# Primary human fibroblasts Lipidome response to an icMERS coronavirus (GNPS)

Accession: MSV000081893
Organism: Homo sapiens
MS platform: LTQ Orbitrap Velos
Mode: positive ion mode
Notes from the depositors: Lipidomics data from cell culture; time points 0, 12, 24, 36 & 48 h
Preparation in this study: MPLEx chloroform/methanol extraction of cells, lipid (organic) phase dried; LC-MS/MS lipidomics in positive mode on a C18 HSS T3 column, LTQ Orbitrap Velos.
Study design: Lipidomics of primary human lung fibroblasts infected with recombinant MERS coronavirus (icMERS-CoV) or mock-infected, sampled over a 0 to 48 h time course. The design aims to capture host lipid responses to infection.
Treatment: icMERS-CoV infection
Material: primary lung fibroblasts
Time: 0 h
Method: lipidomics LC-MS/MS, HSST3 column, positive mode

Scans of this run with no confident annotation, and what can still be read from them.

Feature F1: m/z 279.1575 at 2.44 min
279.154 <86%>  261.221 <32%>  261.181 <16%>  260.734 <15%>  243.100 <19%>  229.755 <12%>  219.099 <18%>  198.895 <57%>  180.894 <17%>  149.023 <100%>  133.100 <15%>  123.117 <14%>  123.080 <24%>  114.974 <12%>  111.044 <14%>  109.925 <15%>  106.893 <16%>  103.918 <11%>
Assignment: Likely formula C16H22O4 ([M+H]+, ion C16H23O4+).

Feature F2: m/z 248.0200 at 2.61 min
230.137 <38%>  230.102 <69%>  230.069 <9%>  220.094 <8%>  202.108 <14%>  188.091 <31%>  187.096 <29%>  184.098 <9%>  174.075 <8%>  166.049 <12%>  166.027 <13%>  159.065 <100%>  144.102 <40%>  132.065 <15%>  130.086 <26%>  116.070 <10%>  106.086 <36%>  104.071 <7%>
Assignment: No annotation.

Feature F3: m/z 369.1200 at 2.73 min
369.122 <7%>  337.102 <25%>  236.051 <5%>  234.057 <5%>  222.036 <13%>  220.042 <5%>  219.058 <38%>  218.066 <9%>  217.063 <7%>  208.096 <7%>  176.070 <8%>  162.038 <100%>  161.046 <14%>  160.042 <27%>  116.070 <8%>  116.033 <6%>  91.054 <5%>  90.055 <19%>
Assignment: Fragments with one fitting formula: 116.070 C5H10NO2+, 116.033 C4H6NO3+, 91.054 C7H7+, 90.055 C3H8NO2+.

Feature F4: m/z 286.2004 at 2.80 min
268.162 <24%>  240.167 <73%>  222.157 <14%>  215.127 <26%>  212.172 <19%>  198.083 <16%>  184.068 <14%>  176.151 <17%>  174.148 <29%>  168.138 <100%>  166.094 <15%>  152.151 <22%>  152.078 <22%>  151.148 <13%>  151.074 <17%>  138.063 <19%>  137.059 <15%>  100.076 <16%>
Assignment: Tentative composition C15H28NO4+. A better scan would help confirm this.

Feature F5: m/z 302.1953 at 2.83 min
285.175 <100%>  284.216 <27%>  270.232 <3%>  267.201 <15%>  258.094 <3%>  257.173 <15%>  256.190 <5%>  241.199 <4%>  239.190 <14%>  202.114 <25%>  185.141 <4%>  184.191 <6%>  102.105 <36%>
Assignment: Ion formula C15H28NO5+; adduct and structure open. A better scan would help confirm this. Some main peaks are unassigned, so the spectrum may be mixed.

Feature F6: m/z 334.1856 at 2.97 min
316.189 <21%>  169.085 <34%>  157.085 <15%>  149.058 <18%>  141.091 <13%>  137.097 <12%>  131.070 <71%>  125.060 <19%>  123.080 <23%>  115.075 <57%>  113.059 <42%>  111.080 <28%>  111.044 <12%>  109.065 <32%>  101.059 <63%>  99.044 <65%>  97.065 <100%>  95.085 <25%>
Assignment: Tentative composition C15H28NO7+. This spectrum alone may not be enough to confirm it.
Annotated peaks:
  95.085 C7H11+
  97.065 C6H9O+
  99.044 C5H7O2+
  101.059 C5H9O2+
  109.065 C7H9O+
  111.044 C6H7O2+
  111.080 C7H11O+
  113.059 C6H9O2+
  115.075 C6H11O2+
  123.080 C8H11O+
  125.060 C7H9O2+
  131.070 C6H11O3+
  137.097 C9H13O+
  141.091 C8H13O2+
  149.058 C9H9O2+
  157.085 C8H13O3+
  169.085 C9H13O3+

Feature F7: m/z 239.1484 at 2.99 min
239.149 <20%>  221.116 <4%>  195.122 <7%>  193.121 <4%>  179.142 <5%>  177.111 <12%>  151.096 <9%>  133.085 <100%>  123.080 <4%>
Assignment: [M+H]+ of C10H22O6, probably pentaethylene glycol, OCCOCCOCCOCCOCCO. Likely class: Organooxygen compounds.
Candidates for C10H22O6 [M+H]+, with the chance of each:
  pentaethylene glycol, OCCOCCOCCOCCOCCO: 0.88
  other: 0.12
Annotated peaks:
  133.085 C6H13O3+
  151.096 C6H15O4+ loss of C4H8O2
  177.111 C8H17O4+ loss of C2H6O2
  195.122 C8H19O5+ loss of C2H4O
  239.149 C10H23O6+ (precursor)

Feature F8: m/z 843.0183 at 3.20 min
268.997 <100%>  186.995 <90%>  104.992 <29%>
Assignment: Probably not a sample metabolite as such: salt cluster ion, C20H30O20Na11+.

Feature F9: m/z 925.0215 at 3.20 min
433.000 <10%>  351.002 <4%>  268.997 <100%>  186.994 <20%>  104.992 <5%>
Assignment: Probably not a sample metabolite as such: salt cluster ion, C22H33O22Na12+.

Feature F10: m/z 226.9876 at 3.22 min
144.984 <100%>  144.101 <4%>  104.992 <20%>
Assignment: Probably not a sample metabolite as such: salt cluster ion, C4H7O5Na4+.

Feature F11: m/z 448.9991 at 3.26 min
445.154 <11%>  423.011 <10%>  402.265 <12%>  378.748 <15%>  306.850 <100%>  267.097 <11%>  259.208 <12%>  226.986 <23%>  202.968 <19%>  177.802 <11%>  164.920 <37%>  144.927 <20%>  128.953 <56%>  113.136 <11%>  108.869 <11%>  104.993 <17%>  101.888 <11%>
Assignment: Likely inorganic or metal-containing ion. A better scan would help confirm this.

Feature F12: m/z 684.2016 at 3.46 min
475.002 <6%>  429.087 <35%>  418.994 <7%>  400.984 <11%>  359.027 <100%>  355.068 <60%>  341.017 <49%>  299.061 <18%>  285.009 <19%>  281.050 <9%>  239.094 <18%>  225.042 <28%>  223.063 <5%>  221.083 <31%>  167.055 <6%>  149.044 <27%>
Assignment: Likely siloxane background ion.

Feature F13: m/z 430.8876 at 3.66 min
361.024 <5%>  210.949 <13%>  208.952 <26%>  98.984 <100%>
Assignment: Likely inorganic or metal-containing ion.

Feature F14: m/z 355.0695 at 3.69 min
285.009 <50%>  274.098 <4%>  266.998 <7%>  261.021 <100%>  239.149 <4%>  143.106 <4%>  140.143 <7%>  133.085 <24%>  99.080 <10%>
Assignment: Likely siloxane background ion.

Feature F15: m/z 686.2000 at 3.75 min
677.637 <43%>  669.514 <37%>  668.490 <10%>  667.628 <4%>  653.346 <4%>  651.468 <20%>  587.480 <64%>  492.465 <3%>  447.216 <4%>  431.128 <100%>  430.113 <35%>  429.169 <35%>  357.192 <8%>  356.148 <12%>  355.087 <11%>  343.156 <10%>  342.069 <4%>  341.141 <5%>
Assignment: Likely siloxane background ion. A better scan would help confirm this.

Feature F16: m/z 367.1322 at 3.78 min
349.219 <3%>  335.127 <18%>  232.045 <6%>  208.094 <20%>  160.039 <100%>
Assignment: [M+H]+ of C17H22N2O5S; best candidate, uncertain: COC(=O)C(NC(=O)Cc1ccccc1)C1NC(C(=O)O)C(C)(C)S1. A better scan would help confirm this.
Candidates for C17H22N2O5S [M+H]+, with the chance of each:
  COC(=O)C(NC(=O)Cc1ccccc1)C1NC(C(=O)O)C(C)(C)S1: 0.67
  other: 0.33
Annotated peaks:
  160.039 C9H6NO2+

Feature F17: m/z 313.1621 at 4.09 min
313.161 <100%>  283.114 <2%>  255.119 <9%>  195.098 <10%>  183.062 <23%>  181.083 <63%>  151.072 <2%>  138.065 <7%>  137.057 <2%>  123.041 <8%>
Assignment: Likely formula C14H26O6 ([M+Na]+, ion C14H26NaO6+).
Annotated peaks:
  123.041 C5H8NaO2+
  181.083 C8H14NaO3+
  183.062 C7H12NaO4+
  195.098 C9H16NaO3+
  255.119 C11H20NaO5+ loss of C3H6O
  313.161 C14H26NaO6+ (precursor)

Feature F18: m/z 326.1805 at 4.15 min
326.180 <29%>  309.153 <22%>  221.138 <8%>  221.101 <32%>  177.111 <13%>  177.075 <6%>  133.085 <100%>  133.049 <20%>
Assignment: [M+NH4]+ of C13H24O8; best candidate, uncertain: 1,3,6,9,12,15,18-heptaoxacycloicosan-2-one, O=C1OCCOCCOCCOCCOCCOCCO1.
Candidates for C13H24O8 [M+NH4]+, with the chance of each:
  1,3,6,9,12,15,18-heptaoxacycloicosan-2-one, O=C1OCCOCCOCCOCCOCCOCCO1: 0.70
  1,4,7,10,13,16-hexaoxacyclooctadecane-2-carboxylic acid, O=C(O)C1COCCOCCOCCOCCOCCO1: 0.05
  other: 0.25
Annotated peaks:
  133.049 C5H9O4+
  133.085 C6H13O3+
  177.075 C7H13O5+
  177.111 C8H17O4+
  221.101 C9H17O6+
  221.138 C10H21O5+
  309.153 C13H25O8+ loss of NH3
  326.180 C13H28NO8+ (precursor)

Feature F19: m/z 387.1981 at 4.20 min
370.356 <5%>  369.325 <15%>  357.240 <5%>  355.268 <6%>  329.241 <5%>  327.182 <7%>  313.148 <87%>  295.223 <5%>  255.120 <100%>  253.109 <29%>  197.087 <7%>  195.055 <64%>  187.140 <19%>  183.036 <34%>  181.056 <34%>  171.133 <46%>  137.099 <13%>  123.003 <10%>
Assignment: Tentative composition C17H32NaO8+. A better scan would help confirm this. Some main peaks are unassigned, so the spectrum may be mixed.

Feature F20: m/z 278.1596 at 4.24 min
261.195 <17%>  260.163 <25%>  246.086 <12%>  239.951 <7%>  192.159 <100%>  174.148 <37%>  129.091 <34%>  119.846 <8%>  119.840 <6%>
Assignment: Neutral losses: C3H2O3 to 192.159. Candidate ion formulas, none certain: C12H24NO6+ (52% of fragment height).

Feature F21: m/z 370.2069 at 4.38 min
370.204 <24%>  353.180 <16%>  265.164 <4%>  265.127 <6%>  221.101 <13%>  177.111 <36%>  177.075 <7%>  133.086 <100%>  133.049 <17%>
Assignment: Neutral losses: NH3 to 353.180. Candidate ion formulas, none certain: C15H32NO9+ (88% of fragment height). If right, neutral C15H28O9, [M+NH4]+. Under C15H32NO9+: main product ions: 353.180 C15H29O9+, 265.127 C11H21O7+, 221.101 C9H17O6+, 177.111 C8H17O4+, 177.075 C7H13O5+, 133.086 C6H13O3+, 133.049 C5H9O4+.

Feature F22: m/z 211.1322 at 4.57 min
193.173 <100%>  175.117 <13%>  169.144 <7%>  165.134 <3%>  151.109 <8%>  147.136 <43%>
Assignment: Ion formula C12H19O3+; adduct and structure open. A better scan would help confirm this. Some main peaks are unassigned, so the spectrum may be mixed.

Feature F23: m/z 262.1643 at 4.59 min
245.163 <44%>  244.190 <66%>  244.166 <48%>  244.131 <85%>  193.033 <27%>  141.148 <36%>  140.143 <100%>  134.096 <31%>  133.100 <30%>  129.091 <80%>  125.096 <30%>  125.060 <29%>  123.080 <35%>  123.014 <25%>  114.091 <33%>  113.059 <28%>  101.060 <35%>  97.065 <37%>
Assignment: Fragments with one fitting formula: 140.143 C9H18N+. Candidate ion formulas, none certain: C12H24NO5+ (68% of fragment height).

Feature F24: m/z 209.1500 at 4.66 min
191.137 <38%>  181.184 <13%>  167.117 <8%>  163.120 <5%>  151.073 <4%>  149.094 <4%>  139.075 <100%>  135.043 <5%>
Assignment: Candidate ion formulas, none certain: C8H21N2O4+ (24% of fragment height).

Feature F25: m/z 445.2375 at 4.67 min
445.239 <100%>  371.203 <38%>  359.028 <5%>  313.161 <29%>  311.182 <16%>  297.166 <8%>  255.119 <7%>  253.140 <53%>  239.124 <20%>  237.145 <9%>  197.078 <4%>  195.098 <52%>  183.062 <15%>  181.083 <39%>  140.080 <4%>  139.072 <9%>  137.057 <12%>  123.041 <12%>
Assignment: Tentative composition C20H38NaO9+.
Annotated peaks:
  123.041 C5H8NaO2+
  137.057 C6H10NaO2+
  139.072 C6H12NaO2+
  181.083 C8H14NaO3+
  183.062 C7H12NaO4+
  195.098 C9H16NaO3+
  197.078 C8H14NaO4+
  237.145 C12H22NaO3+
  239.124 C11H20NaO4+
  253.140 C12H22NaO4+
  255.119 C11H20NaO5+
  297.166 C14H26NaO5+
  311.182 C15H28NaO5+
  313.161 C14H26NaO6+
  445.239 C20H38NaO9+ (precursor)
